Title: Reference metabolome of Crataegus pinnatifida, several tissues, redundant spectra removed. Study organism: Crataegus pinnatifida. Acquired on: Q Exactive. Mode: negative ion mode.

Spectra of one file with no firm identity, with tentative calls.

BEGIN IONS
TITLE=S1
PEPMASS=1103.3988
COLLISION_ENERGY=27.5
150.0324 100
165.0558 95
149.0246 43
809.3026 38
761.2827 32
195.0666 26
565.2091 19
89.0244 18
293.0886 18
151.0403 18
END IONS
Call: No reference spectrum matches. No confident formula. Low-mass fragments fit 89.0244 C3H5O3-. Often a marker: 89.0244 (lactate); isomers are possible.

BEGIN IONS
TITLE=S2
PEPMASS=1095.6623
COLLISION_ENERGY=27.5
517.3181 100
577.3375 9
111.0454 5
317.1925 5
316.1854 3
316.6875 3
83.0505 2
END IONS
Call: Best ion formula, uncertain: C62H95O16-.
Annotated peaks: 517.3181 C30H45O7-; 111.0454 C6H7O2-

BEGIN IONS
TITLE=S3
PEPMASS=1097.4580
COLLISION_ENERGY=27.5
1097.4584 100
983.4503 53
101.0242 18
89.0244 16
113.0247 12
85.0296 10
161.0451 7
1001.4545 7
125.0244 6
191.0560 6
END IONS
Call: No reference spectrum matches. No confident formula. Low-mass fragments fit 125.0244 C6H5O3-, 113.0247 C5H5O3-, 101.0242 C4H5O3-, 89.0244 C3H5O3-, 85.0296 C4H5O2-. Often a marker: 113.0247 (hexuronic acid or hexose fragment), 89.0244 (lactate); isomers are possible.

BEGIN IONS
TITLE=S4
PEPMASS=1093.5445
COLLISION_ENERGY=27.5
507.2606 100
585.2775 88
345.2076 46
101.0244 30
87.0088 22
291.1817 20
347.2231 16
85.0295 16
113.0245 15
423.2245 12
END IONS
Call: Best ion formula, uncertain: C52H85O24-. Class: Steroids and steroid derivatives.
Annotated peaks: 507.2606 C27H39O9-; 423.2245 C19H35O10-; 347.2231 C21H31O4-; 345.2076 C21H29O4-; 291.1817 C14H27O6-; 113.0245 C5H5O3-; 101.0244 C4H5O3-; 87.0088 C3H3O3-; 85.0295 C4H5O2-

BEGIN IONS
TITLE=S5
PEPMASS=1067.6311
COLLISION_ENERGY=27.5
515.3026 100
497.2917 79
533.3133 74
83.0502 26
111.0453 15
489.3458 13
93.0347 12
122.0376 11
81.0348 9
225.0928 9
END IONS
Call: Best ion formula, uncertain: C60H91O16-.
Annotated peaks: 515.3026 C30H43O7-; 497.2917 C30H41O6-; 225.0928 C15H13O2-; 122.0376 C7H6O2-•; 111.0453 C6H7O2-; 93.0347 C6H5O-; 83.0502 C5H7O-; 81.0348 C5H5O-

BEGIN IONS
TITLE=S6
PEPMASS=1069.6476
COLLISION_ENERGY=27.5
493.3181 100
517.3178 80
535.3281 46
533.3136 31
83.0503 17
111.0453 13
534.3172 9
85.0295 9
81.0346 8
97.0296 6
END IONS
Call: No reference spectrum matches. No confident formula. Low-mass fragments fit 111.0453 C6H7O2-, 97.0296 C5H5O2-, 85.0295 C4H5O2-, 83.0503 C5H7O-, 81.0346 C5H5O-.

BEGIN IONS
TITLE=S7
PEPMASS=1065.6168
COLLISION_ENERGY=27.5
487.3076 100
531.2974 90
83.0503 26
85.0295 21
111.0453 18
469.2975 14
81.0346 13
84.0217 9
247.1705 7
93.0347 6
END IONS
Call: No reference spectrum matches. No confident formula. Low-mass fragments fit 111.0453 C6H7O2-, 93.0347 C6H5O-, 85.0295 C4H5O2-, 83.0503 C5H7O-, 81.0346 C5H5O-.

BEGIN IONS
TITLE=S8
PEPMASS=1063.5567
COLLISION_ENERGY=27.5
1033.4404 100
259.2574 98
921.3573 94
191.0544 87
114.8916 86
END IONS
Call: Best ion formula, uncertain: C50H79N8O17-. Much of the strong signal is not assigned to this ion.
